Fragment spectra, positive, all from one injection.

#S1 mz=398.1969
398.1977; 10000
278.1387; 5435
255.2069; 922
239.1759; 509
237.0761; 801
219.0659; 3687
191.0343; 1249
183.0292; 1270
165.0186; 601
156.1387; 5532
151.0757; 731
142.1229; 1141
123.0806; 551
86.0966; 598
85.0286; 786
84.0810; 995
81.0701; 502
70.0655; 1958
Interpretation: Candidate ion formulas, none certain: C23H28NO5+ (92% of fragment height). Assuming C23H28NO5+: peaks explained: 278.1387 C15H20NO4+, 237.0761 C12H13O5+, 219.0659 C12H11O4+, 191.0343 C10H7O4+, 183.0292 C8H7O5+, 165.0186 C8H5O4+, 156.1387 C9H18NO+, 151.0757 C9H11O2+, 142.1229 C8H16NO+, 123.0806 C8H11O+, 86.0966 C5H12N+, 85.0286 C4H5O2+, 84.0810 C5H10N+, 81.0701 C6H9+, 70.0655 C4H8N+. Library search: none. RT = 8.0 min

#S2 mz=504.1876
504.1870; 2148 C25H30NO10+ precursor
342.1344; 10000 C19H20NO5+
325.1073; 1667 C19H17O5+
223.0606; 1202 C11H11O5+
222.0766; 3484 C11H12NO4+
211.0427; 382
205.0499; 8120 C11H9O4+
204.0659; 862 C11H10NO3+
193.0497; 253
185.0266; 594
177.0548; 352
177.0331; 572
147.0443; 1257 C9H7O2+
130.0500; 531 C5H8NO3+
97.0285; 481 C5H5O2+
86.0967; 245
85.0286; 780 C4H5O2+
70.0655; 696 C4H8N+
Interpretation: C25H30NO10+; most likely C25H29NO10 as [M+H]+. No structure assigned. Estimated probability 0.84. RT = 8.0 min

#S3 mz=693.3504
693.3509; 7520 C37H49N4O9+ precursor
531.3188; 703 C28H43N4O6+
293.1860; 2269 C16H25N2O3+ from *CCCCNCCCNC(=O)CCc1ccc(O)c(O)c1
291.1700; 485 C16H23N2O3+
222.1129; 10000 C12H16NO3+
221.1289; 460 C12H17N2O2+
220.0974; 2715 C12H14NO3+
192.1022; 517 C11H14NO2+
165.0549; 2028 C9H9O3+
163.0393; 3208 C9H7O3+ caffeoyl acylium
155.1181; 753 C8H15N2O+
135.0442; 445 C8H7O2+
129.1387; 468 C7H17N2+
123.0442; 2861 C7H7O2+ from *Cc1ccc(O)c(O)c1
112.1122; 1112 C7H14N+
100.0758; 554 C5H10NO+
84.0810; 654 C5H10N+
70.0655; 464 C4H8N+
Interpretation: [M+H]+ of C37H48N4O9, probably O=C(C=Cc1ccc(O)c(O)c1)NCCCN(CCCCNCCCNC(=O)CCc1ccc(O)c(O)c1)C(=O)CCc1ccc(O)c(O)c1. Class: Phenols. Estimated probability 0.76. RT = 8.1 min.
Possible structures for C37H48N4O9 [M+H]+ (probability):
  76% O=C(C=Cc1ccc(O)c(O)c1)NCCCN(CCCCNCCCNC(=O)CCc1ccc(O)c(O)c1)C(=O)CCc1ccc(O)c(O)c1
  24% other

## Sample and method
Organism: Solanum lycopersicum
Mass spectrometer: Q Exactive
Material: Core
Extract: methanol-water (1:1)
Method: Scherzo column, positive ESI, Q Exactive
Study: Tomato Endophyte Positive Mode
